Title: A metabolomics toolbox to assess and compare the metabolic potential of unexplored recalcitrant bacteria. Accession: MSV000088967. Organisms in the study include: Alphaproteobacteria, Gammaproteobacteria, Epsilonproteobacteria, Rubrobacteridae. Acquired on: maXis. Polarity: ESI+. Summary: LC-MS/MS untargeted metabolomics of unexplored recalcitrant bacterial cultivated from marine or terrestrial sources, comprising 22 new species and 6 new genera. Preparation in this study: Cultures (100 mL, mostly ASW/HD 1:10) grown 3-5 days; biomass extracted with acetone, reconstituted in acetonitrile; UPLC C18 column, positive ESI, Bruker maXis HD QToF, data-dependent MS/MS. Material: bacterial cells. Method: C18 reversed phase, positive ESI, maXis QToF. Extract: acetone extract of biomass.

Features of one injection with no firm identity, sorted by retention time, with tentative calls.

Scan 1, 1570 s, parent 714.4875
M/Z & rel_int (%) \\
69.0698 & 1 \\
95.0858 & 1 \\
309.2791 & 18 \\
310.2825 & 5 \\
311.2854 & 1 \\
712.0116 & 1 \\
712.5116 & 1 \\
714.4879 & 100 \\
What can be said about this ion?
Tentative formulas, best first: C35H69N3NaO10+, score 0.09.

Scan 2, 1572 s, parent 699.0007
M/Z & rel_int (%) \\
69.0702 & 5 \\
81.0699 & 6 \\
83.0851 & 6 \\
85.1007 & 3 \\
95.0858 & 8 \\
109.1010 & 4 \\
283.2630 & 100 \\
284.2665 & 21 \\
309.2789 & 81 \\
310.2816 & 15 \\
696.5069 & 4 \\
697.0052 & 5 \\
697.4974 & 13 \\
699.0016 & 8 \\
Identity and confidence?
Fragments with one fitting formula: 95.0858 C7H11+, 83.0851 C6H11+, 81.0699 C6H9+.

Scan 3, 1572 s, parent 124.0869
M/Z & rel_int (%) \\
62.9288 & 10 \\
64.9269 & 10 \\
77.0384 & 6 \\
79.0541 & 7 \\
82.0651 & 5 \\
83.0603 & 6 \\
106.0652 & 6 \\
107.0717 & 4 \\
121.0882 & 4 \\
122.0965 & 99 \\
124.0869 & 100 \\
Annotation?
Best ion formula, uncertain: C6H10N3+.

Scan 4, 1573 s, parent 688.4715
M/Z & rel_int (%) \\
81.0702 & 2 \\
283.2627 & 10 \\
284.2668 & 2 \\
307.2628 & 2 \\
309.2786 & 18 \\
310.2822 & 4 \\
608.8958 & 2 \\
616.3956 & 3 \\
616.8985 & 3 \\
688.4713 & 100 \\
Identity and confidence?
Fragments with one fitting formula: 81.0702 C6H9+. Tentative formulas, best first: C47H62NO3+, score 0.18.

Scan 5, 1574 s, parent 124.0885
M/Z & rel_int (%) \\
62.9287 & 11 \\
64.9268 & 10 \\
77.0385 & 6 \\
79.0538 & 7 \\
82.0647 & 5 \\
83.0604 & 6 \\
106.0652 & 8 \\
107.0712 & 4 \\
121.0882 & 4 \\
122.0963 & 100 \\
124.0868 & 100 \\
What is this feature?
Fragments with one fitting formula: 83.0604 C4H7N2+, 79.0538 C6H7+, 77.0385 C6H5+.

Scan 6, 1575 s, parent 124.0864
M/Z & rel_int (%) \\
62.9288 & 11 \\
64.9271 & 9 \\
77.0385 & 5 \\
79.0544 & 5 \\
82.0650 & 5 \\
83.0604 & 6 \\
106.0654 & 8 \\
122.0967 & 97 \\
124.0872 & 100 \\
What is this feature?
Best ion formula, uncertain: C6H10N3+. The call may need more than this one scan.

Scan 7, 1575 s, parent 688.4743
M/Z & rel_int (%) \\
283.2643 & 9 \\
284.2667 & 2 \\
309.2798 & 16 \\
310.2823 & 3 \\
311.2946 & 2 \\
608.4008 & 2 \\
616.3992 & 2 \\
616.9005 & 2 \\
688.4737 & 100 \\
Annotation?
Tentative formulas, best first: C47H62NO3+, score 0.11.

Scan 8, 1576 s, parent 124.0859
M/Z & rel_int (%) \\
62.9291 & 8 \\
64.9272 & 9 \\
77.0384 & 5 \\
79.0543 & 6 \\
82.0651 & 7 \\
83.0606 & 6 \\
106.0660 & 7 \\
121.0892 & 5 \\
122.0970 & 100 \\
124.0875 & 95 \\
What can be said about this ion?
Fragments with one fitting formula: 83.0606 C4H7N2+, 82.0651 C5H8N+, 79.0543 C6H7+, 77.0384 C6H5+.

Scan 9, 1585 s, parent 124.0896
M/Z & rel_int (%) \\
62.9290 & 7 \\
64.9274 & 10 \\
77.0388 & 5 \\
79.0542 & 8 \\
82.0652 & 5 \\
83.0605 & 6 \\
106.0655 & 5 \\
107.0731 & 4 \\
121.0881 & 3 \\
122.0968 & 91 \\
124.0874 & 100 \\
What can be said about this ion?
Fragments with one fitting formula: 79.0542 C6H7+.

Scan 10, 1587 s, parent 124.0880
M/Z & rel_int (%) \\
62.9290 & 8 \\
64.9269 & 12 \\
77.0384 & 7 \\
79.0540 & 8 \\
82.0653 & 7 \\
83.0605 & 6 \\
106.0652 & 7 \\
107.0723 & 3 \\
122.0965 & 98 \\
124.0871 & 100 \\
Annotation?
Fragments with one fitting formula: 83.0605 C4H7N2+, 82.0653 C5H8N+, 79.0540 C6H7+, 77.0384 C6H5+.

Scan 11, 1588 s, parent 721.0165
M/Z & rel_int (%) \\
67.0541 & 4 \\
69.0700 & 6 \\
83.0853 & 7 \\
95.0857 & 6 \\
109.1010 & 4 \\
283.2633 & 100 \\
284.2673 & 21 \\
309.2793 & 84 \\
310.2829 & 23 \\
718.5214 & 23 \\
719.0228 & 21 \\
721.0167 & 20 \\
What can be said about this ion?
Fragments with one fitting formula: 95.0857 C7H11+, 83.0853 C6H11+, 69.0700 C5H9+.

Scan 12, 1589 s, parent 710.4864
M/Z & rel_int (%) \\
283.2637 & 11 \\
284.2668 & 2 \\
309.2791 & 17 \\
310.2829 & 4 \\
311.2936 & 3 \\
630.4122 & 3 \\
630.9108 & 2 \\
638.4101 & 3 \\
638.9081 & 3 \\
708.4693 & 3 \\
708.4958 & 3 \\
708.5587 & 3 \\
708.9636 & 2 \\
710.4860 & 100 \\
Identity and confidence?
Tentative formulas, best first: C39H68NO10+, score 0.09.

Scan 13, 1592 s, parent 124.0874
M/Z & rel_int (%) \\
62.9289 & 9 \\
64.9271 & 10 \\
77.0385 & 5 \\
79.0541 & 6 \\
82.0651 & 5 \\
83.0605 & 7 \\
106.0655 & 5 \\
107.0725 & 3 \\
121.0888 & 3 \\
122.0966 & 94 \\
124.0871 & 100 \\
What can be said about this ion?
Best ion formula, uncertain: C6H10N3+.

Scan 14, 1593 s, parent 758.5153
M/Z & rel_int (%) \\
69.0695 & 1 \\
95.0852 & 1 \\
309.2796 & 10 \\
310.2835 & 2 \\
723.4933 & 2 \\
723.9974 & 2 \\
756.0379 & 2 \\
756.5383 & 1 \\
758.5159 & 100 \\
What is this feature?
Fragments with one fitting formula: 95.0852 C7H11+, 69.0695 C5H9+.

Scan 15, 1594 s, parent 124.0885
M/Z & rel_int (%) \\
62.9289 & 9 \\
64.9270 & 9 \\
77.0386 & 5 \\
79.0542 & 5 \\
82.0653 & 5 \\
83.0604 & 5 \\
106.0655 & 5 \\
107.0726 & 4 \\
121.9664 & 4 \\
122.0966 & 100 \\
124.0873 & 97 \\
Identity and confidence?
Fragments with one fitting formula: 82.0653 C5H8N+, 79.0542 C6H7+, 77.0386 C6H5+.
